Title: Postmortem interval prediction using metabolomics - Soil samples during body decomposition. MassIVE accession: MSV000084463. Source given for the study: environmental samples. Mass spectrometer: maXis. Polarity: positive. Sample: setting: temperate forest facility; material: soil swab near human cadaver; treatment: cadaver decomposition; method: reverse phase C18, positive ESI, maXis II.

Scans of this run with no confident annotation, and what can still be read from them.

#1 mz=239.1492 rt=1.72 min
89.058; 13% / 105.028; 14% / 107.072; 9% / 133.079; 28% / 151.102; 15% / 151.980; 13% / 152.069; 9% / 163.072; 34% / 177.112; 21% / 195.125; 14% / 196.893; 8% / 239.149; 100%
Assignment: Ion formula probably C10H23O6+. This spectrum alone may not be enough to confirm it.

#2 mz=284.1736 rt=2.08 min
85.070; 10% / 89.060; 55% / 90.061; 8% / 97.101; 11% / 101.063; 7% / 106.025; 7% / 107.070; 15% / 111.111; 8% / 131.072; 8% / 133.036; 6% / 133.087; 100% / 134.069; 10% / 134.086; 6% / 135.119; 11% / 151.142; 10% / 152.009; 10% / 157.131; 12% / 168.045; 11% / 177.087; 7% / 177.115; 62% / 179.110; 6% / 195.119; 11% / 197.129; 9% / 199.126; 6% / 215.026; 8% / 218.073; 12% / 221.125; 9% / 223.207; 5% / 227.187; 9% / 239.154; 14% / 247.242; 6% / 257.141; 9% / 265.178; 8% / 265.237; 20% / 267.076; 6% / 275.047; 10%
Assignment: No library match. No formula scored well. Neutral losses: CH3NO to 239.154. Fragments with one fitting formula: 107.070 C4H11O3+, 97.101 C7H13+, 89.060 C4H9O2+.

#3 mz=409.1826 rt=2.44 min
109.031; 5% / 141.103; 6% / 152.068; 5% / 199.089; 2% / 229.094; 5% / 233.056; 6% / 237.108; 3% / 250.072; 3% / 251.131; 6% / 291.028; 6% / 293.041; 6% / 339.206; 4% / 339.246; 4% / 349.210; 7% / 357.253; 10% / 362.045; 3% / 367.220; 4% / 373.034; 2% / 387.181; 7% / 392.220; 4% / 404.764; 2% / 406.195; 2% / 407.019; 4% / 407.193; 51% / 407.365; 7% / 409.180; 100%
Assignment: Ion formula probably C16H34KO9+. Another ion of the same compound would help confirm this.

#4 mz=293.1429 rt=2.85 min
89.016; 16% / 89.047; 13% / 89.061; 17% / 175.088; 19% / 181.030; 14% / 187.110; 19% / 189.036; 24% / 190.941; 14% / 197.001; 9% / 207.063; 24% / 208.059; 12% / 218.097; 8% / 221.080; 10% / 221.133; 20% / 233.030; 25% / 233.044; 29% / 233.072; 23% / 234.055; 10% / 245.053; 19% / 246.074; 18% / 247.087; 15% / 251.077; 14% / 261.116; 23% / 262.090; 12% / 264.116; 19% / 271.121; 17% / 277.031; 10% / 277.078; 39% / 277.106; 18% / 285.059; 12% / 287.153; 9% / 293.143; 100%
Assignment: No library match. No formula scored well. Neutral losses: CH4O to 261.116. Fragments with one fitting formula: 89.061 C4H9O2+.

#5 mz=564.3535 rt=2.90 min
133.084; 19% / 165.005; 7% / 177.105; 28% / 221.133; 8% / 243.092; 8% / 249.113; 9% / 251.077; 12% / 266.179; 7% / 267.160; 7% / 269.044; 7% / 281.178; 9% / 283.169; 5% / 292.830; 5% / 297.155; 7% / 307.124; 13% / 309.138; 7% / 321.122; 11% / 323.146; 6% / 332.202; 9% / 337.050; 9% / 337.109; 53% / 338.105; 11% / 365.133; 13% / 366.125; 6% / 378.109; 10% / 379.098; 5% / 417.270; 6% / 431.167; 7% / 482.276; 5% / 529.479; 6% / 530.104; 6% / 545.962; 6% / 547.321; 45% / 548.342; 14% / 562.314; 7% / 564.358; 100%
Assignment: Ion formula probably C24H54NO13+. A better scan would help confirm this.

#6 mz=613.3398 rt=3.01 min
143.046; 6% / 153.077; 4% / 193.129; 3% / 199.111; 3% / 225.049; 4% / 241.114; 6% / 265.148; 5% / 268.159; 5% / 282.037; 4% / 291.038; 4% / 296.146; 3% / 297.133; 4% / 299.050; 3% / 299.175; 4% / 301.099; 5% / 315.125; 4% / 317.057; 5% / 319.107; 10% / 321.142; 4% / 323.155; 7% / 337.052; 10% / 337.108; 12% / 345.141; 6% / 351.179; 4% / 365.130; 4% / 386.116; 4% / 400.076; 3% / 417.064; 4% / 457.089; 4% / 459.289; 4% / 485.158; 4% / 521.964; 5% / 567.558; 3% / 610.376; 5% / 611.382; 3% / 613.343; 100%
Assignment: Ion formula probably C26H54NaO14+. Another ion of the same compound would help confirm this.

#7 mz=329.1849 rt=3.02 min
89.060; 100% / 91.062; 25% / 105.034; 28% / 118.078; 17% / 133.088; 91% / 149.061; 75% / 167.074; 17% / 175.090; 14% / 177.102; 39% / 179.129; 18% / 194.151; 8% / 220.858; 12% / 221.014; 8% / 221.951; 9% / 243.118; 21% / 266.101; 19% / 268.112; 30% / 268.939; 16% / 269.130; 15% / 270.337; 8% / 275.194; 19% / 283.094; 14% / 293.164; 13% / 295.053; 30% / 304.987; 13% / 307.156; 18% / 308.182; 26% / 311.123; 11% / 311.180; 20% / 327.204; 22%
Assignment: Ion formula probably C19H25N2O3+.
Annotated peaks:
105.034 C7H5O+
149.061 C9H9O2+
177.102 C10H13N2O+
269.130 C16H17N2O2+
293.164 C19H21N2O+

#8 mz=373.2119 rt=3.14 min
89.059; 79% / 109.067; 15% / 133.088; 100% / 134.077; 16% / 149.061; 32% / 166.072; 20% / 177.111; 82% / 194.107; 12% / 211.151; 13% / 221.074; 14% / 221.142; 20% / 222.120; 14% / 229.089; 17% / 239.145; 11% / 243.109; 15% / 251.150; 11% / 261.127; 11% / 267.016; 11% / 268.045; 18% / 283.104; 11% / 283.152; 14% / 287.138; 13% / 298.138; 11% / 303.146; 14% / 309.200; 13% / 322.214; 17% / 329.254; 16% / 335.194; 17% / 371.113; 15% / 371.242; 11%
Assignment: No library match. No formula scored well. Neutral losses: CH2O2 + H2O to 309.200. Fragments with one fitting formula: 109.067 C7H9O+, 89.059 C4H9O2+.

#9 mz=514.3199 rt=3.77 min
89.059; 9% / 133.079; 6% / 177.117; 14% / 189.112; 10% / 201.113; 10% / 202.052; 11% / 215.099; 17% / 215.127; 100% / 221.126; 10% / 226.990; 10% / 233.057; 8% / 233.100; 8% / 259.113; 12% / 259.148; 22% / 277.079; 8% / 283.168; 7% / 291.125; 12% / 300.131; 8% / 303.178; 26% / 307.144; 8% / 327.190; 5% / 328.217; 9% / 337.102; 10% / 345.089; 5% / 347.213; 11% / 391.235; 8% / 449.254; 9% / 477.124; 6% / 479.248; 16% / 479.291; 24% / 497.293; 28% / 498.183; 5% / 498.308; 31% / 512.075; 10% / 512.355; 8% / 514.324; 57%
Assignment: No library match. No formula scored well. Neutral losses: NH3 to 497.293. Fragments with one fitting formula: 89.059 C4H9O2+.

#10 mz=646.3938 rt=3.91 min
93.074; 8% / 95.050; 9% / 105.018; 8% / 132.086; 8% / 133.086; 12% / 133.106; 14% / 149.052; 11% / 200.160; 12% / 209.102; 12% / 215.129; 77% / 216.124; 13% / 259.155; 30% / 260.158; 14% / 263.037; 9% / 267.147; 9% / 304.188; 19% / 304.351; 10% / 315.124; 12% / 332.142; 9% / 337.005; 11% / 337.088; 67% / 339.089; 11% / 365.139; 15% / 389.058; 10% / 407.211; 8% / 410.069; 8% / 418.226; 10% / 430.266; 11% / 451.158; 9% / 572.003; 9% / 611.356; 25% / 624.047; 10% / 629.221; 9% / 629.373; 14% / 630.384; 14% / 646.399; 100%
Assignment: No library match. No formula scored well. Neutral losses: NH3 to 629.373, H2O + NH3 to 611.356. Fragments with one fitting formula: 105.018 C3H5O4+.

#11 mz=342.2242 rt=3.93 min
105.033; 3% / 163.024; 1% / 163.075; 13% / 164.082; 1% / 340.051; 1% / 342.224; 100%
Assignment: Ion formula probably C18H32NO5+. A better scan would help confirm this.
Annotated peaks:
105.033 C7H5O+
163.075 C10H11O2+
342.224 precursor

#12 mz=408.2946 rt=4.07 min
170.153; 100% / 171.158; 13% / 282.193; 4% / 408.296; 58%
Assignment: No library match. No formula scored well.

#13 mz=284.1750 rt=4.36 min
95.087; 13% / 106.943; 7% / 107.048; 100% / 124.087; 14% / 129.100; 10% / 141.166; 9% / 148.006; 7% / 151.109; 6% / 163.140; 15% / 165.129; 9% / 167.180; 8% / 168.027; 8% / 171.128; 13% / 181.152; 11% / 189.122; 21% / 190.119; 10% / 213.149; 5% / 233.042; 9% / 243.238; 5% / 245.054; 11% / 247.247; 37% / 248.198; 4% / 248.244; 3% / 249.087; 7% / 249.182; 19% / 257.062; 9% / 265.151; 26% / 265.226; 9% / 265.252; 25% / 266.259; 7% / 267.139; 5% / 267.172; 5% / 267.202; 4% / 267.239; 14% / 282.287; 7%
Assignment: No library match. No formula scored well. Fragments with one fitting formula: 167.180 C12H23+, 95.087 C7H11+.

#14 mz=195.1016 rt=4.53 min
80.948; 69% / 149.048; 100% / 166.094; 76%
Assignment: Ion formula probably C11H15O3+. A better scan would help confirm this.

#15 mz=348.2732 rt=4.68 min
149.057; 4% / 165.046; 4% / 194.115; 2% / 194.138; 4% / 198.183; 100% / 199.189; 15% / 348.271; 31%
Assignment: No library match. Tentative formulas, best first: C18H38NO5+ (score 0.41, explains 42%).
